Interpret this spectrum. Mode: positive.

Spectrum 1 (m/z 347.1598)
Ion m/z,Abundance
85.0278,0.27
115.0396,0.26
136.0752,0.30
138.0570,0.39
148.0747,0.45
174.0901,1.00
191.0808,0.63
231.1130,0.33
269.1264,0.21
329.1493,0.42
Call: Ion C18H23N2O5+, likely [M+H]+ of C18H22N2O5; structure open. Eluted at 1683 s.
Structure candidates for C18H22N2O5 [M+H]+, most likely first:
  CCC(=O)NCCc1cn(C(=O)CCC(=O)O)c2ccc(OC)cc12, p=0.11
  CC(=O)N1C(=O)COCC1C(O)c1ccc(NC(=O)C2CCC2)cc1, p=0.06
  other, p=0.83
Annotated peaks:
  85.0278 C4H5O2+
  115.0396 C5H7O3+
  136.0752 C8H10NO+
  148.0747 C9H10NO+ loss of C9H13NO4
  174.0901 C11H12NO+ loss of C7H11NO4
  191.0808 C10H11N2O2+ loss of C8H12O3
  231.1130 C13H15N2O2+ loss of C5H8O3
  269.1264 C16H17N2O2+ loss of C2H6O3
  329.1493 C18H21N2O4+ loss of H2O

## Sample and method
Sample origin: Homo sapiens
Acquired on: 6545 Q-TOF LC/MS
Dataset: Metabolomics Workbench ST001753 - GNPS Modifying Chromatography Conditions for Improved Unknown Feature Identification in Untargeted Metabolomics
